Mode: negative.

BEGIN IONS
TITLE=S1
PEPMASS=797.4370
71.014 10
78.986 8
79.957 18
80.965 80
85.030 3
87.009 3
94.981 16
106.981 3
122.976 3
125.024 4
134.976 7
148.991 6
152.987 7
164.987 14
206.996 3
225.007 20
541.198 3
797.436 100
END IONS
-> By mass alone: 125.024 C6H5O3-, 71.014 C3H3O2-. CE 27.5.

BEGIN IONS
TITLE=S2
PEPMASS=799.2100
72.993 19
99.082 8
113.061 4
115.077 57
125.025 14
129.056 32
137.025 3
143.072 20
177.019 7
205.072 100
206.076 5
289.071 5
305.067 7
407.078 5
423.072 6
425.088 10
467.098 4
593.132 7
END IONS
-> Tentative composition C38H39O19-. Confidence 0.81. CE 27.5.

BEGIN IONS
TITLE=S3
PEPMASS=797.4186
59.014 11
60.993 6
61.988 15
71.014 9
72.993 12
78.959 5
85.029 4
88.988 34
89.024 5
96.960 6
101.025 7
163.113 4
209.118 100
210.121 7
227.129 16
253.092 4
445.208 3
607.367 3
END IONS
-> By mass alone: 72.993 C2HO3-, 71.014 C3H3O2-, 59.014 C2H3O2-. CE 27.5.

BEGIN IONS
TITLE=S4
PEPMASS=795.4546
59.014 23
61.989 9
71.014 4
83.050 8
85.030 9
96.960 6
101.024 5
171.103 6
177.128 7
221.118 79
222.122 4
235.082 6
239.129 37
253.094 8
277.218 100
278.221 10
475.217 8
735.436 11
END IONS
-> Tentative composition C42H67O14-. Confidence 0.76. CE 27.5.

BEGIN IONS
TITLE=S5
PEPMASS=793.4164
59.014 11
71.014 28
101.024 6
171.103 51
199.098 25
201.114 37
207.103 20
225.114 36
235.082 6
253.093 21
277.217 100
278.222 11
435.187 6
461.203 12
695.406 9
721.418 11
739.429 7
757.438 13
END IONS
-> By mass alone: 171.103 C9H15O3-, 71.014 C3H3O2-, 59.014 C2H3O2-. CE 27.5.

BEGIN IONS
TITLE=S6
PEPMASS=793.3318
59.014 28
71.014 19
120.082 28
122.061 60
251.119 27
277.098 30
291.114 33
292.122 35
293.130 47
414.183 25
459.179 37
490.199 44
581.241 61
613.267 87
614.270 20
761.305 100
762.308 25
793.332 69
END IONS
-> Precursor loses CH4O to 761.305, C6H12O6 to 613.267. By mass alone: 122.061 C7H8NO-, 120.082 C8H10N-, 59.014 C2H3O2-. CE 27.5.

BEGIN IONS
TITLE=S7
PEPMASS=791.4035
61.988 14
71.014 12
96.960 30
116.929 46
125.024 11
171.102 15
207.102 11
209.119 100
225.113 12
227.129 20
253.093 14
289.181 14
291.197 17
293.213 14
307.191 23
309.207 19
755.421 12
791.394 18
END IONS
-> By mass alone: 125.024 C6H5O3-, 71.014 C3H3O2-. CE 27.5.

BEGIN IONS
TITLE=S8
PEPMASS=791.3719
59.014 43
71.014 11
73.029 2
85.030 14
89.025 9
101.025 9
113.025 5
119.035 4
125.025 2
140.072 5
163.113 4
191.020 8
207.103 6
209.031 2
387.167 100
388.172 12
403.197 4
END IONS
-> By mass alone: 85.030 C4H5O2-, 71.014 C3H3O2-, 59.014 C2H3O2-. CE 27.5.

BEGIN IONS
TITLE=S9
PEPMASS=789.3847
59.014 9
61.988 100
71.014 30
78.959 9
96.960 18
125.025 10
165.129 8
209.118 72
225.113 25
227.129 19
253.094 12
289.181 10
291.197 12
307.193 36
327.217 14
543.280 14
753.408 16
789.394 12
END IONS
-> Precursor loses HCl to 753.408. By mass alone: 125.025 C6H5O3-, 71.014 C3H3O2-, 59.014 C2H3O2-. CE 27.5.

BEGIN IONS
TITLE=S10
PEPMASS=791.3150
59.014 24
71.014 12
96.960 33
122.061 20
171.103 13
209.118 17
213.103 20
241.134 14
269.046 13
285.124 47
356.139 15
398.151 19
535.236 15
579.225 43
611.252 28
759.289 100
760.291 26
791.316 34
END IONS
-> Precursor loses CH4O to 759.289, C6H12O6 to 611.252. By mass alone: 171.103 C9H15O3-, 122.061 C7H8NO-, 59.014 C2H3O2-. CE 27.5.

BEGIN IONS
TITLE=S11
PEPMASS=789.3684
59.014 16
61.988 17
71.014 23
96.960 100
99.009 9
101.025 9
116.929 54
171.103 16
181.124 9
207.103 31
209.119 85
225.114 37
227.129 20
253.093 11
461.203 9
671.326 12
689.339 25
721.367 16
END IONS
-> By mass alone: 171.103 C9H15O3-, 71.014 C3H3O2-, 59.014 C2H3O2-. CE 27.5.

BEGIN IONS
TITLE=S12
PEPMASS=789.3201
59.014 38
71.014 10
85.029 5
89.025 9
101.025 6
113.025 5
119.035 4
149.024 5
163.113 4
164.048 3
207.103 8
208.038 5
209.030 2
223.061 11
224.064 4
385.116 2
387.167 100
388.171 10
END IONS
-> Tentative composition C36H53O19-. Confidence 0.57. CE 27.5.

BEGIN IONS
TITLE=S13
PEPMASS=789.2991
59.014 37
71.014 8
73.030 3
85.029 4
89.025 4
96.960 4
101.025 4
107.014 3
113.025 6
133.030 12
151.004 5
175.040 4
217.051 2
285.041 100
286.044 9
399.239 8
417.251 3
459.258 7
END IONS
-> By mass alone: 113.025 C5H5O3-, 71.014 C3H3O2-, 59.014 C2H3O2-. CE 27.5.

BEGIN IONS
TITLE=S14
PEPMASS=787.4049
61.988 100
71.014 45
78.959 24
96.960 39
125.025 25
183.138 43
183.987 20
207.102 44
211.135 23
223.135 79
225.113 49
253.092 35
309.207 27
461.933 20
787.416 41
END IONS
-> By mass alone: 125.025 C6H5O3-, 71.014 C3H3O2-. CE 27.5.

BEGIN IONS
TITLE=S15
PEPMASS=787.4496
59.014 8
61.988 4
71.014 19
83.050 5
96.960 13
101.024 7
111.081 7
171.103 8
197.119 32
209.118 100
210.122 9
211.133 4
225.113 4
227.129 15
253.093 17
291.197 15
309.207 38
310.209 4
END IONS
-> By mass alone: 171.103 C9H15O3-, 71.014 C3H3O2-, 59.014 C2H3O2-. CE 27.5.

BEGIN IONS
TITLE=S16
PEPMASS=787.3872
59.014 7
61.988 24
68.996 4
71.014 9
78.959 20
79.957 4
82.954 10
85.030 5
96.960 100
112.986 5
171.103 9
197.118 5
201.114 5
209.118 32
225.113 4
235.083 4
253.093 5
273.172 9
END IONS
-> By mass alone: 171.103 C9H15O3-, 71.014 C3H3O2-, 59.014 C2H3O2-. CE 27.5.

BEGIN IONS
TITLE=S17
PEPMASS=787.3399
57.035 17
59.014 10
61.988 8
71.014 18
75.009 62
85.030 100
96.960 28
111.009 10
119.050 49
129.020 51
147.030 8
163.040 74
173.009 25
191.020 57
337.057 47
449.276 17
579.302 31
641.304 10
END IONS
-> Ion C37H55O18-, likely [M-H]- of C37H56O18; structure open. Confidence 0.89. CE 27.5.

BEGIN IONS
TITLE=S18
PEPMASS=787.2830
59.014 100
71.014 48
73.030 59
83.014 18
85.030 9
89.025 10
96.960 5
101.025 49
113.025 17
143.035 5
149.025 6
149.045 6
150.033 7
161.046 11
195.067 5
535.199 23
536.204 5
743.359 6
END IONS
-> By mass alone: 101.025 C4H5O3-, 73.030 C3H5O2-, 59.014 C2H3O2-. CE 27.5.

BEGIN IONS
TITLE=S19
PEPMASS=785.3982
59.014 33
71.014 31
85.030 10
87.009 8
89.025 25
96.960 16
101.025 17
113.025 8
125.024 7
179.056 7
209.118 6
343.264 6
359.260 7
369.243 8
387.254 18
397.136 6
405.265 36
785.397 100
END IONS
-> By mass alone: 89.025 C3H5O3-, 71.014 C3H3O2-, 59.014 C2H3O2-. CE 27.5.

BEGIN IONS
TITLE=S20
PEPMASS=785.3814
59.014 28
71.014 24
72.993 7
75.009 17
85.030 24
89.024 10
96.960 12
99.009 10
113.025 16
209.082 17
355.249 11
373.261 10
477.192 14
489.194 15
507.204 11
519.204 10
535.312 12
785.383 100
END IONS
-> Ion C35H61O19-, likely [M-H]- of C35H62O19; structure open. Confidence 0.88. CE 27.5.

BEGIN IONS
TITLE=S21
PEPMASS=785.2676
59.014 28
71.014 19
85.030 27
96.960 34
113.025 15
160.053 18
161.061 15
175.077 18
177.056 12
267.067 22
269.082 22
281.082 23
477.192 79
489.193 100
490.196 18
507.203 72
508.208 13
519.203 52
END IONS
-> By mass alone: 85.030 C4H5O2-, 71.014 C3H3O2-, 59.014 C2H3O2-. CE 27.5.

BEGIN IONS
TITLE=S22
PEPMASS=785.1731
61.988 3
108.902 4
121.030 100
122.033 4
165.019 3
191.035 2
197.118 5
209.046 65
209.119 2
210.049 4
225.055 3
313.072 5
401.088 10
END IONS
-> Tentatively O=C(O)c1ccc(C(=O)OCCOC(=O)c2ccc(C(=O)OCCOC(=O)c3ccc(C(=O)OCCOC(=O)c4ccc(C(=O)OCCO)cc4)cc3)cc2)cc1 (C40H34O17, [M-H]-). Confidence 0.67. CE 27.5.
Chance of each structure for C40H34O17 [M-H]-: 0.67 O=C(O)c1ccc(C(=O)OCCOC(=O)c2ccc(C(=O)OCCOC(=O)c3ccc(C(=O)OCCOC(=O)c4ccc(C(=O)OCCO)cc4)cc3)cc2)cc1; 0.33 something else

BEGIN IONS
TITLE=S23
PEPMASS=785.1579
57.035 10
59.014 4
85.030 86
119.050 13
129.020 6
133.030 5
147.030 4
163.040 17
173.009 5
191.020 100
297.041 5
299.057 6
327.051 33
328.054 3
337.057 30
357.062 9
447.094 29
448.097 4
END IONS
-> Tentative composition C36H33O20-. Confidence 0.76. CE 27.5.

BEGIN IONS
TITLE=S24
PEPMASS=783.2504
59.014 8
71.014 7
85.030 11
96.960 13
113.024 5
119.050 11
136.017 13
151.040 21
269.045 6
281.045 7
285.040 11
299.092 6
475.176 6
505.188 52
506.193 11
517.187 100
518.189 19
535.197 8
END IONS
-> By mass alone: 85.030 C4H5O2-, 71.014 C3H3O2-, 59.014 C2H3O2-. CE 27.5.

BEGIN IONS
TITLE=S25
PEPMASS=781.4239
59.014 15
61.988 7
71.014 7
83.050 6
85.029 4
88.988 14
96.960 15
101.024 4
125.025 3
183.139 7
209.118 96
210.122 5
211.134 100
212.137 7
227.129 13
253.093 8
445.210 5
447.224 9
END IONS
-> By mass alone: 83.050 C5H7O-, 71.014 C3H3O2-, 59.014 C2H3O2-. CE 27.5.

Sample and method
Study organism: Rhynchosia volubilis
Acquired on: Q Exactive
Project: Reference metabolome of Rhynchosia volubilis, several tissues, redundant spectra removed
